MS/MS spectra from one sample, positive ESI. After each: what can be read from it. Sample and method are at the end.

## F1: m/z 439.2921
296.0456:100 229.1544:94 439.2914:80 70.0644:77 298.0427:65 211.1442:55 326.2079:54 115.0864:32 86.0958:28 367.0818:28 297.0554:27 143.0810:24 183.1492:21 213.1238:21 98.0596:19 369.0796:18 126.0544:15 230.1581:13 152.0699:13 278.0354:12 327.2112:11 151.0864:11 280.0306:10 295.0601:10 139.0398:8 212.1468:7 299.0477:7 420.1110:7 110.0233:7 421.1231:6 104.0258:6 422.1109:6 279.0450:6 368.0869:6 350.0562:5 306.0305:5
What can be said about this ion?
Likely formula C22H38N4O5 ([M+H]+, ion C22H39N4O5+). RT 3.5 min.
Assigned peaks: 70.0644 = C4H8N+; 86.0958 = C5H12N+; 98.0596 = C5H8NO+; 110.0233 = C5H4NO2+; 115.0864 = C5H11N2O+; 126.0544 = C6H8NO2+; 143.0810 = C6H11N2O2+; 151.0864 = C8H11N2O+; 152.0699 = C8H10NO2+; 183.1492 = C10H19N2O+; 211.1442 = C11H19N2O2+; 213.1238 = C10H17N2O3+; 229.1544 = C11H21N2O3+; 439.2914 = C22H39N4O5+ (precursor)
Chance of each structure for C22H38N4O5 [M+H]+: CCC(C)C(N)C(=O)N1CCCC1C(=O)N1CCCC1C(=O)NC(C(=O)O)C(C)CC (in silico) (4%); CC(C)CC(N)C(=O)N1CCCC1C(=O)N1CCCC1C(=O)NC(CC(C)C)C(=O)O (4%); CCC(C)C(NC(=O)C1CCCN1C(=O)C1CCCN1C(=O)C(N)CC(C)C)C(=O)O (in silico) (3%); other (89%)

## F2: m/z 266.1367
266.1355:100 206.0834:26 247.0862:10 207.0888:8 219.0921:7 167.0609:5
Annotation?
Composition C12H21NNaO4+; not identified further. Another ion of the same compound would help confirm this. RT 5.3 min.

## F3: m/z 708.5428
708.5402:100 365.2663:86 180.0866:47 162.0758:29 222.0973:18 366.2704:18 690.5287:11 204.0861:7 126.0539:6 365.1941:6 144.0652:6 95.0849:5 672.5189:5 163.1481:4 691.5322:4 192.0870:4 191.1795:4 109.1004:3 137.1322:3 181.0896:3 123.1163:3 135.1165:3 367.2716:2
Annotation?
Composition C41H74NO8+; not identified further. RT 14.4 min.
Assigned peaks: 95.0849 = C7H11+; 126.0539 = C6H8NO2+; 144.0652 = C6H10NO3+; 162.0758 = C6H12NO4+; 163.1481 = C12H19+; 180.0866 = C6H14NO5+; 191.1795 = C14H23+; 192.0870 = C7H14NO5+; 204.0861 = C8H14NO5+; 222.0973 = C8H16NO6+; 365.1941 = C20H29O6+; 672.5189 = C41H70NO6+ (loss of 2 H2O); 690.5287 = C41H72NO7+ (loss of H2O); 708.5402 = C41H74NO8+ (precursor)

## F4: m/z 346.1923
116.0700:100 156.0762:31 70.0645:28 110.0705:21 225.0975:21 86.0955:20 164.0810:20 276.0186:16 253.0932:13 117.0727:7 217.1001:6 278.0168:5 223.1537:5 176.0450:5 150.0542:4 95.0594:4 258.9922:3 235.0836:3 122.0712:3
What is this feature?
Formula candidates: C19H25FN3O2+ (57% of fragment height). By mass alone: 116.0700 C5H10NO2+, 110.0705 C5H8N3+, 70.0645 C4H8N+. Possible markers: 110.0705 (histidine immonium), 70.0645 (proline immonium). RT 5.3 min.

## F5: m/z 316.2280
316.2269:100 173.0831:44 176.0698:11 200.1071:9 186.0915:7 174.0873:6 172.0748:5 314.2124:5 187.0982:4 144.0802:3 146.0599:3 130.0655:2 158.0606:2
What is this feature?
Likely formula C20H29NO2 ([M+H]+, ion C20H30NO2+). RT 12.3 min.
Assigned peaks: 130.0655 = C9H8N+ (loss of C11H22O2); 144.0802 = C10H10N+ (loss of C10H20O2); 146.0599 = C9H8NO+ (loss of C11H22O); 158.0606 = C10H8NO+ (loss of C10H22O); 172.0748 = C11H10NO+ (loss of C9H20O); 173.0831 = C11H11NO+•; 176.0698 = C10H10NO2+ (loss of C10H20); 186.0915 = C12H12NO+ (loss of C8H18O); 200.1071 = C13H14NO+ (loss of C7H16O); 316.2269 = C20H30NO2+ (precursor)

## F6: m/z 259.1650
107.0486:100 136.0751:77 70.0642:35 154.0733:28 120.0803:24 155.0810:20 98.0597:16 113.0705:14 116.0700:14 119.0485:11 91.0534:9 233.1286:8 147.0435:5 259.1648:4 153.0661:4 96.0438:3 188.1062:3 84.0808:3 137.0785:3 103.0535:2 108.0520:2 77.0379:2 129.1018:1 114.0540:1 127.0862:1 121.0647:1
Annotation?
Likely formula C12H22N2O4 ([M+H]+, ion C12H23N2O4+). RT 1.7 min.
Assigned peaks: 70.0642 = C4H8N+ (loss of C8H15NO4); 91.0534 = C7H7+ (loss of C5H16N2O4); 98.0597 = C5H8NO+ (loss of C7H15NO3); 107.0486 = C7H7O+ (loss of C5H16N2O3); 113.0705 = C5H9N2O+ (loss of C7H14O3); 116.0700 = C5H10NO2+ (loss of C7H13NO2); 119.0485 = C8H7O+ (loss of C4H16N2O3); 120.0803 = C8H10N+ (loss of C4H13NO4); 136.0751 = C8H10NO+ (loss of C4H13NO3); 154.0733 = C7H10N2O2+•; 155.0810 = C7H11N2O2+ (loss of C5H12O2); 259.1648 = C12H23N2O4+ (precursor)

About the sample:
Organism or sample type: Burkholderia thailandensis
Mass spectrometer: impact II
Run details: material: bacterial culture extract
